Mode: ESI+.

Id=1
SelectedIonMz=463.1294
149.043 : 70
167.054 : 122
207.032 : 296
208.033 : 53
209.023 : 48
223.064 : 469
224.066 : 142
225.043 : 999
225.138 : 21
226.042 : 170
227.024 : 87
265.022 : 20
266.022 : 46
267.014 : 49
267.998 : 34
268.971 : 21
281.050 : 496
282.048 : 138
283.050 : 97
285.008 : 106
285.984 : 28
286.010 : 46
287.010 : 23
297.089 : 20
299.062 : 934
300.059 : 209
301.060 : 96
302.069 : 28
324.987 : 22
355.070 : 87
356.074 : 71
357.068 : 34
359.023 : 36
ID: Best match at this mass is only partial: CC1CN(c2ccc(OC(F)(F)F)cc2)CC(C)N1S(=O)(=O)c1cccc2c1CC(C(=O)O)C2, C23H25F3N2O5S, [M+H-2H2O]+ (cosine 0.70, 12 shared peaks). It comes off at 389 s.

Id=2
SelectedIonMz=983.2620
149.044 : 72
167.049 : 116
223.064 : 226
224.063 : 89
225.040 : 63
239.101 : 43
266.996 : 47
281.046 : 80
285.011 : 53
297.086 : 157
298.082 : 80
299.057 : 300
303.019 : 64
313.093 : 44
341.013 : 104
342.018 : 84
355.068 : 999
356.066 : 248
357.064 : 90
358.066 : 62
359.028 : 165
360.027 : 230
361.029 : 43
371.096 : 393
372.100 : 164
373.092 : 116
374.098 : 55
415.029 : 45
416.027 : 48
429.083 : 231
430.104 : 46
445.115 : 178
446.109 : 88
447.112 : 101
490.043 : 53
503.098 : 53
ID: Reads as siloxane background ion. Confidence 0.95. It comes off at 404 s.

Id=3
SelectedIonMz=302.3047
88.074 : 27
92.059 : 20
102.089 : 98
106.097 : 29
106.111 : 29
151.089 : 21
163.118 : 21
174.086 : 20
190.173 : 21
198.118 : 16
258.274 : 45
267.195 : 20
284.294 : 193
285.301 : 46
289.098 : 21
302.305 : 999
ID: Ion formula C18H40NO2+; adduct and structure open. A better scan would help confirm this. It comes off at 366 s.

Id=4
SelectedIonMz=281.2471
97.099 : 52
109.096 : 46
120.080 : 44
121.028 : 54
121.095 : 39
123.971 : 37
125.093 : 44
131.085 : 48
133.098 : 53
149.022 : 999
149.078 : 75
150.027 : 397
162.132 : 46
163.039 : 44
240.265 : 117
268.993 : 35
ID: Tentative composition C18H33O2+. The call may need more than this one scan. Much of the strong signal is not assigned to this ion. It comes off at 382 s.

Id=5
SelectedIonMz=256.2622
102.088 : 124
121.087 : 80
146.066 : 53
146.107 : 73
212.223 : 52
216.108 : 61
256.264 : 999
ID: Ion formula C16H34NO+; adduct and structure open. A better scan would help confirm this. It comes off at 399 s.

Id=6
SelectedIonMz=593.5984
209.022 : 29
223.061 : 32
226.046 : 29
239.097 : 49
260.828 : 32
287.007 : 48
299.057 : 103
300.067 : 56
309.324 : 133 C20H41N2+
310.309 : 999 C20H40NO+
311.312 : 322
322.273 : 33
323.145 : 32
326.318 : 32
327.333 : 239 C20H43N2O+
328.342 : 77
329.334 : 29
338.360 : 35
355.376 : 39
426.200 : 30
591.493 : 97
593.595 : 108 precursor
ID: Likely CCCCCCCCCCCCCCCCCC(=O)NCCNC(=O)CCCCCCCCCCCCCCCCC or a close isomer (C38H76N2O2, [M+H]+). Likely class: Fatty Acyls. Confidence 0.73. It comes off at 406 s.
Possible structures for C38H76N2O2 [M+H]+ (probability): CCCCCCCCCCCCCCCCCC(=O)NCCNC(=O)CCCCCCCCCCCCCCCCC (73%) | other (27%)

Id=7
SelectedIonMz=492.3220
98.090 : 43
123.041 : 41
147.115 : 41 C11H15+
215.061 : 52
251.044 : 390 C12H12O4P+
280.077 : 42
307.109 : 681 C16H20O4P+ (loss of C12H27N)
308.108 : 107
309.103 : 68
325.119 : 58
363.173 : 999
364.177 : 284
419.232 : 340 C24H36O4P+ (loss of C4H11N)
420.229 : 106 C23H35NO4P+ (loss of C5H12)
421.248 : 42 C24H38O4P+ (loss of C4H9N)
475.293 : 136 C28H44O4P+ (loss of NH3)
476.295 : 52
489.289 : 51
ID: Ion formula C28H47NO4P+; adduct and structure open. Confidence 0.98. It comes off at 406 s.

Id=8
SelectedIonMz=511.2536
72.892 : 63
98.059 : 44 C5H8NO+
120.078 : 68
130.065 : 94 C9H8N+
155.077 : 53
191.124 : 56
193.050 : 65
194.956 : 70
196.119 : 63
207.023 : 45
215.258 : 46
227.079 : 92 C13H11N2O2+
227.116 : 999 C14H15N2O+
228.120 : 254
229.157 : 54 C16H21O+
251.158 : 57 C10H23N2O5+
254.089 : 44 C14H12N3O2+
255.112 : 685 C15H15N2O2+
256.116 : 208
256.193 : 63
261.126 : 55 C19H17O+
283.109 : 328
284.112 : 91
286.162 : 58 C14H24NO5+
302.122 : 50
323.005 : 50
337.991 : 46
343.029 : 65
361.266 : 56
367.153 : 49 C22H23O5+ (loss of C5H12N4O)
371.660 : 49
380.962 : 47
401.135 : 63
403.204 : 52
425.001 : 46
476.264 : 57
ID: Likely formula C27H34N4O6 ([M+H]+, ion C27H35N4O6+). A better scan would help confirm this. Confidence 0.86. It comes off at 326 s.

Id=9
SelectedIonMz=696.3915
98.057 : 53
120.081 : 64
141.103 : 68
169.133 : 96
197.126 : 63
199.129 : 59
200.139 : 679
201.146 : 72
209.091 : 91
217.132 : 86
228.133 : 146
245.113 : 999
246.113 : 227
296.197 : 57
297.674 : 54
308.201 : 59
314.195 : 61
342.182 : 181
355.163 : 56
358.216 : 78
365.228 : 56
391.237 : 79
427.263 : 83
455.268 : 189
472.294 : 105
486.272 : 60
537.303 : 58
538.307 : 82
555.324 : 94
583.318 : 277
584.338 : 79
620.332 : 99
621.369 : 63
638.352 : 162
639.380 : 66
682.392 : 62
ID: Low-mass fragments fit 169.133 C9H17N2O+, 120.081 C8H10N+. It comes off at 335 s.

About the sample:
Sample origin: Staphylococcus aureus
Mass spectrometer: impact
Study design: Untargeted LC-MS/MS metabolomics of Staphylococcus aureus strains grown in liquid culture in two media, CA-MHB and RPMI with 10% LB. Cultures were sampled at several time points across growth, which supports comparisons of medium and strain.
Strain: LAC
Medium: RPMI + 10% LB
Method: positive polarity, MS2
Time: 0.5 h
Dataset: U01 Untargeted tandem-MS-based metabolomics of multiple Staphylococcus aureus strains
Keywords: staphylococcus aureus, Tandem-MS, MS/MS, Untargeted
